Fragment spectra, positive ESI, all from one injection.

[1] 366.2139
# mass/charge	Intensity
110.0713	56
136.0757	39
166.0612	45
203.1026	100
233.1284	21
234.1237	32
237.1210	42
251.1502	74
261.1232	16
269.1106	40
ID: Tentative formulas, best first: C17H28N5O4+ (71% of fragment height). Top candidate: [M+H]+ of C17H27N5O4. If C17H28N5O4+: fragment formulas: 261.1232 C14H17N2O3+, 251.1502 C12H19N4O2+, 234.1237 C12H16N3O2+, 233.1284 C13H17N2O2+, 203.1026 C8H15N2O4+, 166.0612 C7H8N3O2+, 136.0757 C8H10NO+, 110.0713 C5H8N3+. It comes off at 0.5 min.

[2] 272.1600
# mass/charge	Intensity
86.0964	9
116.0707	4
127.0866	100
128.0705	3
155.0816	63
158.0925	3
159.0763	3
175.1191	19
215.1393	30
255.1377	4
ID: Likely Gly-Pro-Val, CC(C)C(NC(=O)C1CCCN1C(=O)CN)C(=O)O or a close isomer (C12H21N3O4, [M+H]+). Likely class: Polypeptides. (p = 0.73). It comes off at 0.5 min.
Peak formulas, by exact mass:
  86.0964 = C5H12N+
  116.0707 = C5H10NO2+
  127.0866 = C6H11N2O+
  155.0816 = C7H11N2O2+
  215.1393 = C10H19N2O3+ (C2H3NO lost)
Chance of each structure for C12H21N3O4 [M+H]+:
  Gly-Pro-Val, CC(C)C(NC(=O)C1CCCN1C(=O)CN)C(=O)O (0.73)
  something else (0.27)

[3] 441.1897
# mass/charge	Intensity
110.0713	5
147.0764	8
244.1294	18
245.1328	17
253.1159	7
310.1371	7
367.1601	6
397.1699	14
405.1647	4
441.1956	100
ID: Low-mass fragments fit 147.0764 C5H11N2O3+, 110.0713 C5H8N3+. It comes off at 0.5 min.

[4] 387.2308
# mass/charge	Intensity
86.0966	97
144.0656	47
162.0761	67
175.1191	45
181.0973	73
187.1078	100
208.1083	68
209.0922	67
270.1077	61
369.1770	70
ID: Tentative formulas, best first: C19H35N2O4S+ (69% of fragment height). Top candidate: [M+H]+ of C19H34N2O4S. If C19H35N2O4S+: main product ions: 209.0922 C10H13N2O3+, 187.1078 C8H15N2O3+, 181.0973 C9H13N2O2+, 162.0761 C6H12NO4+, 144.0656 C6H10NO3+, 86.0966 C5H12N+. It comes off at 0.5 min.

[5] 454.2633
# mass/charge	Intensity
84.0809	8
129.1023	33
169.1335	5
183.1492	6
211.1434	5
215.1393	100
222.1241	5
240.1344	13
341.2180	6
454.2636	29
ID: Low-mass fragments fit 129.1023 C6H13N2O+, 84.0809 C5H10N+. Tentative formulas, best first: C19H37N5NaO6+ (100% of fragment height). It comes off at 0.6 min.

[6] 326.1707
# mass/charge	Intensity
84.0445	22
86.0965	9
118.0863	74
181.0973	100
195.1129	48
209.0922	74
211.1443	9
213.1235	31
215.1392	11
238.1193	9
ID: Ion C15H24N3O5+, likely [M+H]+ of C15H23N3O5; structure open. (p = 0.86). It comes off at 0.6 min.
Peak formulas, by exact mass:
  84.0445 = C4H6NO+
  86.0965 = C5H12N+
  118.0863 = C5H12NO2+
  181.0973 = C9H13N2O2+
  195.1129 = C10H15N2O2+
  209.0922 = C10H13N2O3+
  211.1443 = C11H19N2O2+
  213.1235 = C10H17N2O3+
  215.1392 = C10H19N2O3+
  238.1193 = C11H16N3O3+ (C4H8O2 lost)
Chance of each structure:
  CC(C)C(NC(=O)C1CCCN1C(=O)C1CCC(=O)N1)C(=O)O as [M+H]+ (in silico) (0.16)
  Glu-Pro-Val, CC(C)C(NC(=O)C1CCCN1C(=O)C(N)CCC(=O)O)C(=O)O as [M+H-H2O]+ (0.08)
  something else (0.76)

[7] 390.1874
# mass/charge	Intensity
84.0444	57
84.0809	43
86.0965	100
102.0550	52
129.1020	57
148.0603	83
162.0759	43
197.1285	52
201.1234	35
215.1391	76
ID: Tentatively Leu-Glu-Glu, CC(C)CC(N)C(=O)NC(CCC(=O)O)C(=O)NC(CCC(=O)O)C(=O)O or a related isomer (C16H27N3O8, [M+H]+). (p = 0.52). It comes off at 0.6 min.
Peak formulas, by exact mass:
  84.0444 = C4H6NO+
  84.0809 = C5H10N+
  86.0965 = C5H12N+
  102.0550 = C4H8NO2+
  129.1020 = C6H13N2O+
  148.0603 = C5H10NO4+
  162.0759 = C6H12NO4+
  197.1285 = C10H17N2O2+
  201.1234 = C9H17N2O3+
  215.1391 = C10H19N2O3+
Chance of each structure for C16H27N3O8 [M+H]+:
  Leu-Glu-Glu, CC(C)CC(N)C(=O)NC(CCC(=O)O)C(=O)NC(CCC(=O)O)C(=O)O (0.40)
  Ile-Glu-Glu, CCC(C)C(N)C(=O)NC(CCC(=O)O)C(=O)NC(CCC(=O)O)C(=O)O (0.06)
  something else (0.54)

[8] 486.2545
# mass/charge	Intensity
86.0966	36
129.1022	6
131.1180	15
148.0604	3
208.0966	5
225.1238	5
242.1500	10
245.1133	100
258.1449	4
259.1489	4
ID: Tentative composition C21H36N5O8+. (p = 0.82). It comes off at 0.6 min.
Peak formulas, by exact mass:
  86.0966 = C5H12N+
  129.1022 = C6H13N2O+
  131.1180 = C6H15N2O+
  208.0966 = C11H14NO3+
  225.1238 = C11H17N2O3+
  242.1500 = C11H20N3O3+
  245.1133 = C10H17N2O5+
  258.1449 = C11H20N3O4+

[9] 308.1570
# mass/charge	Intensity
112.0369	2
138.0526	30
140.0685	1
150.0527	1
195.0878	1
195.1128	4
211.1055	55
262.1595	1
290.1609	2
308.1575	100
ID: Ion C13H23N3NaO4+, likely [M+Na]+ of C13H23N3O4; structure open. (p = 0.80). It comes off at 0.6 min.
Peak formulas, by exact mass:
  112.0369 = C3H7NNaO2+
  138.0526 = C5H9NNaO2+
  195.1128 = C10H15N2O2+
  211.1055 = C8H16N2NaO3+ (C5H7NO lost)
  308.1575 = C13H23N3NaO4+ precursor
Chance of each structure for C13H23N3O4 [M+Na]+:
  Ala-Val-Pro, CC(N)C(=O)NC(C(=O)N1CCCC1C(=O)O)C(C)C (0.49)
  something else (0.51)

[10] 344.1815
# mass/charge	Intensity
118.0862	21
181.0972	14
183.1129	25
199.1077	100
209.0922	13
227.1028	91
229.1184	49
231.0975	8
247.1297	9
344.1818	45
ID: Tentatively Pro-Glu-Val, CC(C)C(NC(=O)C(CCC(=O)O)NC(=O)C1CCCN1)C(=O)O or a related isomer (C15H25N3O6, [M+H]+). Likely class: Carboxylic acids and derivatives. (p = 0.62). It comes off at 0.6 min.
Peak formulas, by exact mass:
  118.0862 = C5H12NO2+
  181.0972 = C9H13N2O2+
  183.1129 = C9H15N2O2+
  199.1077 = C9H15N2O3+
  209.0922 = C10H13N2O3+
  227.1028 = C10H15N2O4+
  229.1184 = C10H17N2O4+
  231.0975 = C9H15N2O5+
  247.1297 = C10H19N2O5+ (C5H7NO lost)
  344.1818 = C15H26N3O6+ precursor
Chance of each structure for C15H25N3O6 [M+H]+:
  Pro-Glu-Val, CC(C)C(NC(=O)C(CCC(=O)O)NC(=O)C1CCCN1)C(=O)O (0.62)
  something else (0.38)

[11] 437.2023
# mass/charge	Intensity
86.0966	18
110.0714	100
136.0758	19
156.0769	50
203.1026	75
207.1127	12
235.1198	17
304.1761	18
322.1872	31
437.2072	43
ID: Ion C20H29N4O7+, likely [M+H]+ of C20H28N4O7; structure open. Likely class: Polypeptides. This scan alone may not settle the call. (p = 0.82). It comes off at 0.6 min.
Peak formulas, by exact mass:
  86.0966 = C5H12N+
  110.0714 = C5H8N3+
  136.0758 = C8H10NO+
  156.0769 = C6H10N3O2+
  203.1026 = C8H15N2O4+
  207.1127 = C11H15N2O2+
  235.1198 = C11H15N4O2+
  304.1761 = C14H26NO6+
  437.2072 = C20H29N4O7+ precursor
Chance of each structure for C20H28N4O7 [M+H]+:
  CC(NC(=O)C(N)Cc1ccc(O)cc1)C(=O)N1CCCC1C(=O)NC(CO)C(=O)O (in silico) (0.12)
  CC(N)C(=O)NC(Cc1ccc(O)cc1)C(=O)N1CCCC1C(=O)NC(CO)C(=O)O (in silico) (0.03)
  something else (0.85)

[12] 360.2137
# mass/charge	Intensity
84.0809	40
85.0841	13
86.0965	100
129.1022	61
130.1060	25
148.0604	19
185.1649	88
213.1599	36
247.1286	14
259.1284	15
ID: Tentatively Ile-Val-Glu, CCC(C)C(N)C(=O)NC(C(=O)NC(CCC(=O)O)C(=O)O)C(C)C or a related isomer (C16H29N3O6, [M+H]+). Likely class: Polypeptides. (p = 0.51). It comes off at 0.6 min.
Peak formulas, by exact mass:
  84.0809 = C5H10N+
  86.0965 = C5H12N+
  129.1022 = C6H13N2O+
  148.0604 = C5H10NO4+
  185.1649 = C10H21N2O+
  213.1599 = C11H21N2O2+
  247.1286 = C10H19N2O5+
  259.1284 = C11H19N2O5+
Chance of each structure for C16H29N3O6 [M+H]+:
  Leu-Val-Glu, CC(C)CC(N)C(=O)NC(C(=O)NC(CCC(=O)O)C(=O)O)C(C)C (0.18)
  Ile-Val-Glu, CCC(C)C(N)C(=O)NC(C(=O)NC(CCC(=O)O)C(=O)O)C(C)C (0.09)
  Val-Leu-Glu, CC(C)CC(NC(=O)C(N)C(C)C)C(=O)NC(CCC(=O)O)C(=O)O (0.04)
  something else (0.69)

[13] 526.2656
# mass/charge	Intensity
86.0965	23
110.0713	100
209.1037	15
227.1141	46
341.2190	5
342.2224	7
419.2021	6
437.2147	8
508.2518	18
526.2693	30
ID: Low-mass fragments fit 110.0713 C5H8N3+, 86.0965 C5H12N+. It comes off at 0.7 min.

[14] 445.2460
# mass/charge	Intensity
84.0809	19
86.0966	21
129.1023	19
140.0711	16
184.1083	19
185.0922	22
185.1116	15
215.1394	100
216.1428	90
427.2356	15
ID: Mass differences fit H2O to 427.2356. Low-mass fragments fit 140.0711 C7H10NO2+, 129.1023 C6H13N2O+, 86.0966 C5H12N+, 84.0809 C5H10N+. It comes off at 0.7 min.

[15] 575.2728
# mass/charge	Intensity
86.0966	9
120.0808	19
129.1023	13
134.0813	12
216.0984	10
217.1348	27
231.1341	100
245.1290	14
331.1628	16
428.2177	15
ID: Low-mass fragments fit 134.0813 C5H12NO3+, 129.1023 C6H13N2O+, 120.0808 C8H10N+, 86.0966 C5H12N+. It comes off at 0.7 min.

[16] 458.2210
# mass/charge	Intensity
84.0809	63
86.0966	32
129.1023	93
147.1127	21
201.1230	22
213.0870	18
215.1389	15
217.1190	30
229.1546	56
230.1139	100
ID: Low-mass fragments fit 147.1127 C6H15N2O2+, 129.1023 C6H13N2O+, 86.0966 C5H12N+, 84.0809 C5H10N+. It comes off at 0.7 min.

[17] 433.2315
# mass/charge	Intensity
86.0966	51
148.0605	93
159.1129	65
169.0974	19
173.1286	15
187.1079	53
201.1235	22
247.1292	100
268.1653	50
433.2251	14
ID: Low-mass fragments fit 173.1286 C8H17N2O2+, 169.0974 C8H13N2O2+, 159.1129 C7H15N2O2+, 148.0605 C5H10NO4+, 86.0966 C5H12N+. It comes off at 0.7 min.

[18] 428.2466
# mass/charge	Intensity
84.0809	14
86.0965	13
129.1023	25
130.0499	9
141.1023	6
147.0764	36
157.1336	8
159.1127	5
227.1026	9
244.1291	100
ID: Low-mass fragments fit 157.1336 C8H17N2O+, 147.0764 C5H11N2O3+, 141.1023 C7H13N2O+, 130.0499 C5H8NO3+, 129.1023 C6H13N2O+, 86.0965 C5H12N+, 84.0809 C5H10N+. It comes off at 0.8 min.

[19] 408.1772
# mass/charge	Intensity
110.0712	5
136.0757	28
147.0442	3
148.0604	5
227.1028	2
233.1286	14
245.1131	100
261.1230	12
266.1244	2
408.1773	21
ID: Likely Tyr-Pro-Glu, NC(Cc1ccc(O)cc1)C(=O)N1CCCC1C(=O)NC(CCC(=O)O)C(=O)O or a close isomer (C19H25N3O7, [M+H]+). Likely class: Polypeptides. (p = 0.77). It comes off at 0.8 min.
Peak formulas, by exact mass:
  110.0712 = C5H8N3+
  136.0757 = C8H10NO+
  148.0604 = C5H10NO4+
  233.1286 = C13H17N2O2+
  245.1131 = C10H17N2O5+
  261.1230 = C14H17N2O3+
  408.1773 = C19H26N3O7+ precursor
Chance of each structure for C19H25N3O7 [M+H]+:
  Tyr-Pro-Glu, NC(Cc1ccc(O)cc1)C(=O)N1CCCC1C(=O)NC(CCC(=O)O)C(=O)O (0.77)
  something else (0.23)

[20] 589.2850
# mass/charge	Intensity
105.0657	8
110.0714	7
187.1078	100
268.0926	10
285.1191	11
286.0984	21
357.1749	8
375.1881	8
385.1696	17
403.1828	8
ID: Ion C24H41N6O11+, likely [M+H]+ of C24H40N6O11; structure open. This scan alone may not settle the call. (p = 0.72). It comes off at 0.8 min.
Peak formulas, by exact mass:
  105.0657 = C3H9N2O2+
  110.0714 = C5H8N3+
  187.1078 = C8H15N2O3+
  268.0926 = C11H14N3O5+
  286.0984 = C18H12N3O+
  357.1749 = C14H29O10+
  375.1881 = C15H27N4O7+
  385.1696 = C15H29O11+
  403.1828 = C16H27N4O8+

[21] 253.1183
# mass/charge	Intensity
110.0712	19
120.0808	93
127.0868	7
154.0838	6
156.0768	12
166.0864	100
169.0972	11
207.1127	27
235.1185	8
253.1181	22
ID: Tentatively Ser-phe, NC(CO)C(=O)NC(Cc1ccccc1)C(=O)O or a related isomer (C12H16N2O4, [M+H]+). Likely class: Carboxylic acids and derivatives. (p = 0.64). It comes off at 0.8 min.
Peak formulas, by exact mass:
  120.0808 = C8H10N+
  127.0868 = C6H11N2O+
  166.0864 = C9H12NO2+ (C3H5NO2 lost)
  169.0972 = C8H13N2O2+ (C4H4O2 lost)
  207.1127 = C11H15N2O2+ (CH2O2 lost)
  253.1181 = C12H17N2O4+ precursor
Chance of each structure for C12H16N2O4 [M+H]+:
  Ser-phe, NC(CO)C(=O)NC(Cc1ccccc1)C(=O)O (0.64)
  something else (0.36)

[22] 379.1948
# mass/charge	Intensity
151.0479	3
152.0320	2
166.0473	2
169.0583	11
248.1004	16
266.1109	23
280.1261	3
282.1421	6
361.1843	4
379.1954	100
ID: Ion C16H28N4NaO5+, likely [M+Na]+ of C16H28N4O5; structure open. (p = 0.84). It comes off at 0.8 min.
Peak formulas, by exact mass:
  151.0479 = C5H8N2NaO2+
  152.0320 = C5H7NNaO3+
  166.0473 = C6H9NNaO3+
  169.0583 = C5H10N2NaO3+
  248.1004 = C10H15N3NaO3+
  266.1109 = C10H17N3NaO4+
  280.1261 = C11H19N3NaO4+ (C5H9NO lost)
  282.1421 = C11H21N3NaO4+ (C5H7NO lost)
  361.1843 = C16H26N4NaO4+ (H2O lost)
  379.1954 = C16H28N4NaO5+ precursor

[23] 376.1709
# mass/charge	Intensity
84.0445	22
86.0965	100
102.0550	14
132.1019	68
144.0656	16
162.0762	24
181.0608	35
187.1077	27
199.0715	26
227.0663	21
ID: Tentatively Glu-Asp-Ile, CCC(C)C(NC(=O)C(CC(=O)O)NC(=O)C(N)CCC(=O)O)C(=O)O or a related isomer (C15H25N3O8, [M+H]+). Likely class: Polypeptides. (p = 0.52). It comes off at 0.9 min.
Peak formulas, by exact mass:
  84.0445 = C4H6NO+
  86.0965 = C5H12N+
  102.0550 = C4H8NO2+
  132.1019 = C6H14NO2+
  144.0656 = C6H10NO3+
  162.0762 = C6H12NO4+
  181.0608 = C8H9N2O3+
  187.1077 = C8H15N2O3+
  199.0715 = C8H11N2O4+
  227.0663 = C9H11N2O5+
Chance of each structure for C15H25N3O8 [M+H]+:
  Glu-Asp-Ile, CCC(C)C(NC(=O)C(CC(=O)O)NC(=O)C(N)CCC(=O)O)C(=O)O (0.28)
  Glu-Asp-Leu, CC(C)CC(NC(=O)C(CC(=O)O)NC(=O)C(N)CCC(=O)O)C(=O)O (0.05)
  something else (0.67)

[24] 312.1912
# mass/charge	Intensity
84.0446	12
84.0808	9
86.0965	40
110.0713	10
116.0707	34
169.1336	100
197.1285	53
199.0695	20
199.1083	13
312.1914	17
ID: Ion C15H26N3O4+, likely [M+H]+ of C15H25N3O4; structure open. (p = 0.81). It comes off at 0.9 min.
Peak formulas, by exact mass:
  84.0446 = C4H6NO+
  84.0808 = C5H10N+
  86.0965 = C5H12N+
  110.0713 = C5H8N3+
  116.0707 = C5H10NO2+
  169.1336 = C9H17N2O+
  197.1285 = C10H17N2O2+
  199.1083 = C9H15N2O3+
  312.1914 = C15H26N3O4+ precursor

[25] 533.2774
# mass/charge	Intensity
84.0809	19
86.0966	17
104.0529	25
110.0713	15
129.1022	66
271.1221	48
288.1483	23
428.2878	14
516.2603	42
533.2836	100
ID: Low-mass fragments fit 129.1022 C6H13N2O+, 110.0713 C5H8N3+, 86.0966 C5H12N+, 84.0809 C5H10N+. It comes off at 0.9 min.

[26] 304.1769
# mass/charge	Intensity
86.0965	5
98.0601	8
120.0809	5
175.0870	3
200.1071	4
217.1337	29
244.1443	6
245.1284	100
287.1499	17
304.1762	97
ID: Likely N=C(N)NCCCC1NC(=O)C(Cc2ccccc2)NC1=O or a close isomer (C15H21N5O2, [M+H]+). Likely class: Carboxylic acids and derivatives. (p = 0.74). It comes off at 0.9 min.
Peak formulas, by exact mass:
  86.0965 = C5H12N+
  98.0601 = C5H8NO+
  120.0809 = C8H10N+
  200.1071 = C13H14NO+
  217.1337 = C13H17N2O+ (C2H5N3O lost)
  244.1443 = C14H18N3O+ (CH4N2O lost)
  245.1284 = C14H17N2O2+ (CH5N3 lost)
  287.1499 = C15H19N4O2+ (NH3 lost)
  304.1762 = C15H22N5O2+ precursor
Chance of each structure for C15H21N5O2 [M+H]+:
  N=C(N)NCCCC1NC(=O)C(Cc2ccccc2)NC1=O (0.74)
  something else (0.26)

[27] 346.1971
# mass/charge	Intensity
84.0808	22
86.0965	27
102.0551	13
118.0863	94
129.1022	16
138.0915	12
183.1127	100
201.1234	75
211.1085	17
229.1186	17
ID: Tentatively Glu-Val-Val, CC(C)C(NC(=O)C(NC(=O)C(N)CCC(=O)O)C(C)C)C(=O)O or a related isomer (C15H27N3O6, [M+H]+). Likely class: Polypeptides. (p = 0.58). It comes off at 0.9 min.
Peak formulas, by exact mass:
  84.0808 = C5H10N+
  86.0965 = C5H12N+
  102.0551 = C4H8NO2+
  118.0863 = C5H12NO2+
  129.1022 = C6H13N2O+
  138.0915 = C8H12NO+
  183.1127 = C9H15N2O2+
  201.1234 = C9H17N2O3+
  211.1085 = C10H15N2O3+
  229.1186 = C10H17N2O4+
Chance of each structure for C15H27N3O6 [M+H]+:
  Glu-Val-Val, CC(C)C(NC(=O)C(NC(=O)C(N)CCC(=O)O)C(C)C)C(=O)O (0.58)
  something else (0.42)

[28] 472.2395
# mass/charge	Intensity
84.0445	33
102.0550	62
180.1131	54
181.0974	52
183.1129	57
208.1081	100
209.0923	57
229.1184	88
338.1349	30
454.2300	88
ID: Ion C20H34N5O8+, likely [M+H]+ of C20H33N5O8; structure open. (p = 0.72). It comes off at 0.9 min.
Peak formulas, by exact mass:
  84.0445 = C4H6NO+
  102.0550 = C4H8NO2+
  180.1131 = C9H14N3O+
  181.0974 = C9H13N2O2+
  183.1129 = C9H15N2O2+
  208.1081 = C10H14N3O2+
  209.0923 = C10H13N2O3+
  229.1184 = C10H17N2O4+
  338.1349 = C15H20N3O6+
  454.2300 = C20H32N5O7+ (H2O lost)
Chance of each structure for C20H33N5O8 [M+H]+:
  CC(C)C(NC(=O)C(CCC(=O)O)NC(=O)C1CCCN1C(=O)C(N)CCC(N)=O)C(=O)O (in silico) (0.13)
  CC(C)C(NC(=O)C(CCC(=O)O)NC(=O)C(CCC(N)=O)NC(=O)C1CCCN1)C(=O)O (in silico) (0.03)
  something else (0.84)

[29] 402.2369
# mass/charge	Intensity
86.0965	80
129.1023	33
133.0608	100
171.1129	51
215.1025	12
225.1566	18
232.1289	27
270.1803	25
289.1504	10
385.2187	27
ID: Low-mass fragments fit 171.1129 C8H15N2O2+, 129.1023 C6H13N2O+, 86.0965 C5H12N+. It comes off at 0.9 min.

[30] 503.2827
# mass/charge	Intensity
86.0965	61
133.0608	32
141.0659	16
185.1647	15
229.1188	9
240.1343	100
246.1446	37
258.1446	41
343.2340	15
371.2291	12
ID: Ion C21H39N6O8+, likely [M+H]+ of C21H38N6O8; structure open. (p = 0.83). It comes off at 1.0 min.
Peak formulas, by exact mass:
  86.0965 = C5H12N+
  133.0608 = C4H9N2O3+
  141.0659 = C6H9N2O2+
  185.1647 = C10H21N2O+
  240.1343 = C11H18N3O3+
  246.1446 = C10H20N3O4+
  258.1446 = C11H20N3O4+
  343.2340 = C16H31N4O4+
  371.2291 = C17H31N4O5+

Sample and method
Sample origin: Bacillus subtilis
Acquired on: Q-Exactive
Sample: genotype: wild type
Title: SystemWide MS course MZmine-GNPS tutorial Test Data
